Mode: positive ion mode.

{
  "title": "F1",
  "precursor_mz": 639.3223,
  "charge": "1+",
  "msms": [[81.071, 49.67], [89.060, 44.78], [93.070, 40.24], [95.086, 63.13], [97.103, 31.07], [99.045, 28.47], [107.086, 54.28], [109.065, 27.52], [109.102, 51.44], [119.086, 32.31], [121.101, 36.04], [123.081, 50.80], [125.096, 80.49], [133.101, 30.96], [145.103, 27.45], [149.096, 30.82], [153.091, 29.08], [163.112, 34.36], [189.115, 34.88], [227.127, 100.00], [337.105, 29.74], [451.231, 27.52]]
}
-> Fragments with one fitting formula: 163.112 C11H15O+, 149.096 C10H13O+, 133.101 C10H13+, 121.101 C9H13+, 119.086 C9H11+, 109.102 C8H13+, 109.065 C7H9O+, 107.086 C8H11+, 99.045 C5H7O2+, 95.086 C7H11+, 93.070 C7H9+, 89.060 C4H9O2+. RT 5.0 min.

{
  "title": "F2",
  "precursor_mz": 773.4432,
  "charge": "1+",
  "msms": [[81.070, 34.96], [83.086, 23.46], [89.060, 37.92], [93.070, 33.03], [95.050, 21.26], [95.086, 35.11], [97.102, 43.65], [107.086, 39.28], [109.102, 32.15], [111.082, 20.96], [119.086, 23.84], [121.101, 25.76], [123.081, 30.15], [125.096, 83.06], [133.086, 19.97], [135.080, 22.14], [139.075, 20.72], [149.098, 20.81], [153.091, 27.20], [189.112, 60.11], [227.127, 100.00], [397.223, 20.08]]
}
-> Fragments with one fitting formula: 133.086 C6H13O3+, 121.101 C9H13+, 119.086 C9H11+, 109.102 C8H13+, 107.086 C8H11+, 97.102 C7H13+, 95.086 C7H11+, 95.050 C6H7O+, 93.070 C7H9+, 89.060 C4H9O2+, 83.086 C6H11+, 81.070 C6H9+. RT 5.0 min.

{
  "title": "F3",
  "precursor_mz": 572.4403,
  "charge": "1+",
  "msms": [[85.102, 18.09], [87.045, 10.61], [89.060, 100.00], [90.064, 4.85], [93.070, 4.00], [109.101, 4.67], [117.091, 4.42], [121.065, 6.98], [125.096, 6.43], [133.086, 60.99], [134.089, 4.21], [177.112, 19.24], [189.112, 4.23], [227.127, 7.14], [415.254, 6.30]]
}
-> Fragments with one fitting formula: 133.086 C6H13O3+, 121.065 C8H9O+, 89.060 C4H9O2+, 87.045 C4H7O2+, 85.102 C6H13+. RT 5.2 min.

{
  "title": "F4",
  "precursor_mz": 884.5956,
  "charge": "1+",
  "msms": [[87.045, 34.23, "C4H7O2+"], [89.060, 100.00, "C4H9O2+"], [90.064, 4.70], [93.070, 4.63, "C7H9+"], [117.091, 4.43, "C6H13O2+"], [121.065, 18.40, "C8H9O+"], [125.096, 4.69], [131.070, 11.78, "C6H11O3+"], [133.086, 68.21, "C6H13O3+"], [134.089, 4.97], [135.081, 5.08], [147.080, 14.04, "C10H11O+"], [149.096, 7.97, "C10H13O+"], [163.112, 4.24, "C11H15O+"], [165.091, 8.06, "C10H13O2+"], [175.097, 7.92, "C8H15O4+"], [177.112, 19.69, "C8H17O4+"], [191.106, 4.59, "C12H15O2+"], [233.190, 25.22, "C16H25O+"], [277.216, 29.52, "C18H29O2+"], [278.220, 5.25], [884.599, 5.89, "C44H86NO16+ (precursor)"]]
}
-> Tentatively CC(C)(C)CC(C)(C)c1ccc(OCCOCCOCCOCCOCCOCCOCCOCCOCCOCCOCCOCCOCCOCCOCCO)cc1 (C44H82O16, [M+NH4]+). RT 5.2 min.
Structure candidates for C44H82O16 [M+NH4]+, most likely first: CC(C)(C)CC(C)(C)c1ccc(OCCOCCOCCOCCOCCOCCOCCOCCOCCOCCOCCOCCOCCOCCOCCO)cc1: 0.55 | other: 0.45

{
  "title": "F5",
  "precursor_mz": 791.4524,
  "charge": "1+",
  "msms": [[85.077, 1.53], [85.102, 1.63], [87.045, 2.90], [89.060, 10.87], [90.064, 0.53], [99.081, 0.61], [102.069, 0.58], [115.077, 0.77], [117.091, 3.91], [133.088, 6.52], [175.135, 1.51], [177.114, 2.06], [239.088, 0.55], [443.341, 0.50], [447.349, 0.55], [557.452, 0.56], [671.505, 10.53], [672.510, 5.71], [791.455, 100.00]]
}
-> Fragments with one fitting formula: 117.091 C6H13O2+, 89.060 C4H9O2+. RT 7.1 min.

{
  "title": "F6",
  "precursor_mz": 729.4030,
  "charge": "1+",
  "msms": [[81.070, 5.82, "C6H9+"], [83.086, 4.72, "C6H11+"], [85.102, 15.42, "C6H13+"], [87.045, 11.49, "C4H7O2+"], [89.060, 71.14, "C4H9O2+"], [95.086, 5.94, "C7H11+"], [97.102, 7.34, "C7H13+"], [107.086, 4.24, "C8H11+"], [109.101, 5.00, "C8H13+"], [117.091, 7.28, "C6H13O2+"], [125.096, 8.17], [133.086, 43.12, "C6H13O3+"], [177.112, 12.17, "C8H17O4+"], [189.112, 5.33, "C9H17O4+"], [227.127, 10.61, "C12H19O4+"], [283.263, 7.61, "C18H35O2+"], [605.423, 17.53, "C30H62NaO10+"], [649.449, 100.00, "C32H66NaO11+ loss of SO3"], [650.453, 42.53], [651.456, 6.46]]
}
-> [M+Na]+ of C32H66O14S; a weak lead is CCCCCCCCCCCCOCCOCCOCCOCCOCCOCCOCCOCCOCCOCCOS(=O)(=O)O or something close to it. RT 5.5 min.
Structure candidates for C32H66O14S [M+Na]+, most likely first: CCCCCCCCCCCCOCCOCCOCCOCCOCCOCCOCCOCCOCCOCCOS(=O)(=O)O: 0.65 | other: 0.35

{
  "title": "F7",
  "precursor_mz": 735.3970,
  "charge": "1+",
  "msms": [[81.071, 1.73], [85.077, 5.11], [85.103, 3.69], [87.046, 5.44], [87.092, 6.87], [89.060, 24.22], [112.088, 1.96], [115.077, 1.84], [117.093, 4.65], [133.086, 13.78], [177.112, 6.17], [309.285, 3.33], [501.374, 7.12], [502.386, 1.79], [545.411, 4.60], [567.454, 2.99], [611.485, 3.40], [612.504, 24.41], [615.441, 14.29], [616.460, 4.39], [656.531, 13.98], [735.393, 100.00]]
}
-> Fragments with one fitting formula: 133.086 C6H13O3+, 89.060 C4H9O2+, 87.092 C4H11N2+. RT 6.2 min.

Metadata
Listed for the study as a whole: Homo sapiens, environmental samples
Acquired on: Orbitrap (Q-Exactive)
Study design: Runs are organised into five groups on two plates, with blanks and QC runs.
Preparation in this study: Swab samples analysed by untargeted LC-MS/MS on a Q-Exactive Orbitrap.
Material: swab
